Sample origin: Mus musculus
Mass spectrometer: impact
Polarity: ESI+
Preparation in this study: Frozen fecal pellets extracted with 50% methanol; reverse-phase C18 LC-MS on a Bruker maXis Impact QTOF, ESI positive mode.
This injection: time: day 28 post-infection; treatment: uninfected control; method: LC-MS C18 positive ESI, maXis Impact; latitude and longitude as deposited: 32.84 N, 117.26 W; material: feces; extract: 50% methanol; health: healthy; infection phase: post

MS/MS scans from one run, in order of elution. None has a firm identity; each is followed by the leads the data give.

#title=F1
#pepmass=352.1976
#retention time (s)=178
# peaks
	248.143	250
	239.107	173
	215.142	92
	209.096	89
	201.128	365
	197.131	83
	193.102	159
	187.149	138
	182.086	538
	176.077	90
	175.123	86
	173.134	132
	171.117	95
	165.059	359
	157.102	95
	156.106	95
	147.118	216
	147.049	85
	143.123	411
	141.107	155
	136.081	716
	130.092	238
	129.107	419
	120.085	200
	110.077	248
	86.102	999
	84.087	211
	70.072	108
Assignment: Fragments with one fitting formula: 157.102 C12H13+, 147.118 C11H15+.

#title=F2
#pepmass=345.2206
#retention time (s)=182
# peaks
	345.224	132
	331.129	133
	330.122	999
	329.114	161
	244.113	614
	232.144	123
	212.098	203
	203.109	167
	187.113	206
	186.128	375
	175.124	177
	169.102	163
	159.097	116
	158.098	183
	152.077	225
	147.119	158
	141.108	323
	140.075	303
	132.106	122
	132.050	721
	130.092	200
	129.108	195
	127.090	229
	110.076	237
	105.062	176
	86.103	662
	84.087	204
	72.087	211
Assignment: Fragments with one fitting formula: 169.102 C13H13+, 158.098 C11H12N+.

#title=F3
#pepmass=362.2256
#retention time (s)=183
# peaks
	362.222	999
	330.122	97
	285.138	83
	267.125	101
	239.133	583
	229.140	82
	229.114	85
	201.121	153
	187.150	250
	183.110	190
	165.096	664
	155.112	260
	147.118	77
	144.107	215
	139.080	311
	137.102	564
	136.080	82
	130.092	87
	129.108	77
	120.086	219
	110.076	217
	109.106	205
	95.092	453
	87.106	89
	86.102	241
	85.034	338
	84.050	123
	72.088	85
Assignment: Fragments with one fitting formula: 147.118 C11H15+.

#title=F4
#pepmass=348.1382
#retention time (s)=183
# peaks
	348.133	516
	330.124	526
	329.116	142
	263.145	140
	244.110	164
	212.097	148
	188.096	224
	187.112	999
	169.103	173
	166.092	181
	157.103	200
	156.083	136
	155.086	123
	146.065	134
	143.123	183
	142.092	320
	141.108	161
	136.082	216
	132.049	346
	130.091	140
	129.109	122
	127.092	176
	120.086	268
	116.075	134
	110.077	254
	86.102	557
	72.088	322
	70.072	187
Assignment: Likely calcium adduct ion: CaC13H28N2O4S+. (p = 0.51)

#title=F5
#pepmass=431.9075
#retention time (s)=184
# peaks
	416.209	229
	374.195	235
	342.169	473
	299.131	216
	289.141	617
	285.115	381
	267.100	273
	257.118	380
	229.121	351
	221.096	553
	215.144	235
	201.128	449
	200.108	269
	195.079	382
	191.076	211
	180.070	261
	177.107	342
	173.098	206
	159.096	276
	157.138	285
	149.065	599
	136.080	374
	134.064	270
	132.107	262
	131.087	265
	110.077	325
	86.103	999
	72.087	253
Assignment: Fragments with one fitting formula: 131.087 C10H11+.

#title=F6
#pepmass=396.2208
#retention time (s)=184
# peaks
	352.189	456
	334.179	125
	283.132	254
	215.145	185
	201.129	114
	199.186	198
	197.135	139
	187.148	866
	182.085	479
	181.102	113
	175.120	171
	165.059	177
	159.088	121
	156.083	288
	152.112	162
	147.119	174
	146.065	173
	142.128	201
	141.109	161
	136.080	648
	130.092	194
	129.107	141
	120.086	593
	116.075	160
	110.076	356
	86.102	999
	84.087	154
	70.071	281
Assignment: Ion formula probably C24H30NO4+. This scan alone may not settle the call. Some main peaks are unassigned, so the spectrum may be mixed.

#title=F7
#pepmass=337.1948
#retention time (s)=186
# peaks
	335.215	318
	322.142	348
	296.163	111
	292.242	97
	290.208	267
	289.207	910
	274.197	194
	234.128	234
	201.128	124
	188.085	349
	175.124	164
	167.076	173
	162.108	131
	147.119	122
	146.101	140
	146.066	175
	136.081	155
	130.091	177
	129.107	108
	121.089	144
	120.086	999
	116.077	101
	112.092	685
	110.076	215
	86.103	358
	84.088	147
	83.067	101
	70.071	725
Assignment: Likely calcium adduct ion: CaC14H35NO3S+. (p = 0.59)

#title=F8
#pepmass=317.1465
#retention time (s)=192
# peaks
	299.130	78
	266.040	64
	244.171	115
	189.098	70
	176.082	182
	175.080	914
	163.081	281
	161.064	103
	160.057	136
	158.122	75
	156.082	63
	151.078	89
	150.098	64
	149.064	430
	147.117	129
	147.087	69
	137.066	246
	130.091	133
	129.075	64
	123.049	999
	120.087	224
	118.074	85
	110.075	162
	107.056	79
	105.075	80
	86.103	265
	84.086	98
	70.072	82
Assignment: Ion formula probably C15H22N2NaO4+. Another ion of the same compound would help confirm this.

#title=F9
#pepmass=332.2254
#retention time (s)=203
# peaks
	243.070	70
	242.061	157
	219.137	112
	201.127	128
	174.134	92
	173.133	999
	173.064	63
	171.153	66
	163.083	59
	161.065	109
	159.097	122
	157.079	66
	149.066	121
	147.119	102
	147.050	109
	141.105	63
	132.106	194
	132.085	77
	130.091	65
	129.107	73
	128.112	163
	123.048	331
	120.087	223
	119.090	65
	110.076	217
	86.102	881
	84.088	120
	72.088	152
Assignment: Ion formula probably C20H30NO3+. The call may need more than this one scan. Some main peaks are unassigned, so the spectrum may be mixed.

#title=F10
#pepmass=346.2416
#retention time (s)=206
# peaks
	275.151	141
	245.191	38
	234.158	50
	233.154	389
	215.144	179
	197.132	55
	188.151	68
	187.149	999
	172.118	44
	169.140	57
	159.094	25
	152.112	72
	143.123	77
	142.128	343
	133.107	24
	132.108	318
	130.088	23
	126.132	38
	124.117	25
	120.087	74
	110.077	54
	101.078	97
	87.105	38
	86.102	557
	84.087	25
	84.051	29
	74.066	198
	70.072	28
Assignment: Ion formula probably C21H32NO3+. This scan alone may not settle the call. (p = 0.57).
Assigned peaks: 187.149: C14H19+ loss of C7H13NO3 | 197.132: C15H17+ loss of C6H15NO3 | 215.144: C15H19O+ loss of C6H13NO2 | 233.154: C15H21O2+ loss of C6H11NO

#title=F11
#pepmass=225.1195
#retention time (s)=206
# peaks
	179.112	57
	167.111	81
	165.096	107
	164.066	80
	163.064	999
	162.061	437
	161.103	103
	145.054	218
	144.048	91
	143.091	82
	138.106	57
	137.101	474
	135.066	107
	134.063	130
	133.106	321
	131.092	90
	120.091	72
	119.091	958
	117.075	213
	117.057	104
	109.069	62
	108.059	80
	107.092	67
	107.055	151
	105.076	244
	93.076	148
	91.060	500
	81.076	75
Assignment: Losses from the precursor: CH2O2 + H2O to 161.103, C5H8O4 to 93.076.

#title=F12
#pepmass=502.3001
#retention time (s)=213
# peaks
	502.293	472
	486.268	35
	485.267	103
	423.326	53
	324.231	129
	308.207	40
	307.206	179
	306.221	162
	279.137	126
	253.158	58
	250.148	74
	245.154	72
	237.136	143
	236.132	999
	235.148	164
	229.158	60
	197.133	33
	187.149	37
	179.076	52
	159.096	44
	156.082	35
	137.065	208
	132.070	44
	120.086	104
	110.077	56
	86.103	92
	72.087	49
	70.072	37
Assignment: Candidate ion formulas, none certain: C29H44NO4S+, score 0.17.

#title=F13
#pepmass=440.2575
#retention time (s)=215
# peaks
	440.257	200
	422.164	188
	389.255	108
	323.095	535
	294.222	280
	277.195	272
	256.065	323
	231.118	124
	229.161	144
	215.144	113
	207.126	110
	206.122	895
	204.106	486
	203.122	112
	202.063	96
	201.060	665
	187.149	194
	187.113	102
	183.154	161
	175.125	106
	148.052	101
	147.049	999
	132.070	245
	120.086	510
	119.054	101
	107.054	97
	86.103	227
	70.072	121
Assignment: Composition C25H34N3O4+; not identified further. This scan alone may not settle the call. Some main peaks are unassigned, so the spectrum may be mixed.

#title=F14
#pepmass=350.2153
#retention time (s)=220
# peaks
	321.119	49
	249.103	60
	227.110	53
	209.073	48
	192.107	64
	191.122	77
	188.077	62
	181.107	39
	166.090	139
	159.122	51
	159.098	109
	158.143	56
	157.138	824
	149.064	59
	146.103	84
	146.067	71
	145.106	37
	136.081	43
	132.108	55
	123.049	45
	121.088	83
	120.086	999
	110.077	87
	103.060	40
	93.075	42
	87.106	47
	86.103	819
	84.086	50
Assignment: Ion formula probably C20H32NO2S+. This scan alone may not settle the call. Some main peaks are unassigned, so the spectrum may be mixed.

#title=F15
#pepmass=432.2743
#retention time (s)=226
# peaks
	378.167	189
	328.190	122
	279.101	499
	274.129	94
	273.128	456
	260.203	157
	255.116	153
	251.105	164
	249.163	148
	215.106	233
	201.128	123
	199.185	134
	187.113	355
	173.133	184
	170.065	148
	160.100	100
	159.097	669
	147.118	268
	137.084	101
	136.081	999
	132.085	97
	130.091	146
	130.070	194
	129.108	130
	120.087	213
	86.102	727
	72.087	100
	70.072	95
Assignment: Fragments with one fitting formula: 147.118 C11H15+.

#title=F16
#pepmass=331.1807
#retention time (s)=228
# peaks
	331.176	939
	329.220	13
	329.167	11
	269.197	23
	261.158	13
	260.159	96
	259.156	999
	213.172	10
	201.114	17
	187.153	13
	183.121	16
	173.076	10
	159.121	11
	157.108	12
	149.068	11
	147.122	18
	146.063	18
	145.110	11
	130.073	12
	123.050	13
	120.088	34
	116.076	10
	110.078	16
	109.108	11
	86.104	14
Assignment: Candidate ion formulas, none certain: C14H27N4O3S+, score 0.09.

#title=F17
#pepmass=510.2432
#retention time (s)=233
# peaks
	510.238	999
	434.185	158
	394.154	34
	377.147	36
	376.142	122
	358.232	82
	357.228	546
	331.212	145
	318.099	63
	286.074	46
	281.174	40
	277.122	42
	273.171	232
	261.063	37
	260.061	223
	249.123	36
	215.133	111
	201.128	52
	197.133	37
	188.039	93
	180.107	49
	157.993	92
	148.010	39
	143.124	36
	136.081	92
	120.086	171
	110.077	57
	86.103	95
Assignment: Unassigned.

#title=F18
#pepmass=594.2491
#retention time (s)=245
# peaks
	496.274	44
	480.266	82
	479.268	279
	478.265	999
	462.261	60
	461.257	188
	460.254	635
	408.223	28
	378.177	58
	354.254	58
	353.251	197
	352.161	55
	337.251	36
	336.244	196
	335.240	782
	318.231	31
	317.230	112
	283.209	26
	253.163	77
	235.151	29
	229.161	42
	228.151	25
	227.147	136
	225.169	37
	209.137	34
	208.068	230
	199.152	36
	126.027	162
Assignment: C26H44NO10S2+; most likely C26H43NO10S2 as [M+H]+. No structure assigned. Class: Steroids and steroid derivatives. (p = 0.84).
Assigned peaks: 227.147: C13H23OS+ | 229.161: C16H21O+ | 253.163: C15H25OS+ | 496.274: C26H42NO6S+ loss of H2O4S

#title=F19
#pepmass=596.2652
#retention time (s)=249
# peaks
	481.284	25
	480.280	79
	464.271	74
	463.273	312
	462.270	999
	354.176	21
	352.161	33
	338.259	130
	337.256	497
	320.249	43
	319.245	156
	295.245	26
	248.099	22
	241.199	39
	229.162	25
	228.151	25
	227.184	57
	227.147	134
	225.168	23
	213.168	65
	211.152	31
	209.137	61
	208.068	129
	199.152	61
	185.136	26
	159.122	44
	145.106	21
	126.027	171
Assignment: Tentatively 3-Sulfocholyltaurine, CC(CCC(=O)NCCS(=O)(=O)O)C1CCC2C3C(O)CC4CC(OS(=O)(=O)O)CCC4(C)C3CC(O)C12C or a related isomer (C26H45NO10S2, [M+H]+). Class: Steroids and steroid derivatives. (p = 0.53).
Structure candidates for C26H45NO10S2 [M+H]+, most likely first: 3-Sulfocholyltaurine, CC(CCC(=O)NCCS(=O)(=O)O)C1CCC2C3C(O)CC4CC(OS(=O)(=O)O)CCC4(C)C3CC(O)C12C, p=0.40 | CC(CCC(=O)NCCS(=O)(=O)O)C1CCC2C3C(OS(=O)(=O)O)CC4CC(O)CCC4(C)C3CC(O)C12C, p=0.13 | CC(CCC(=O)NCCS(=O)(=O)O)C1CCC2C3C(OS(=O)(=O)O)C(O)C4CC(O)CCC4(C)C3CCC12C, p=0.06 | other, p=0.41
Assigned peaks: 159.122: C9H19S+ | 199.152: C12H23S+ | 209.137: C13H21S+ | 213.168: C13H25S+ | 227.147: C13H23OS+ | 227.184: C14H27S+ | 480.280: C22H42NO10+ loss of C4H4S2
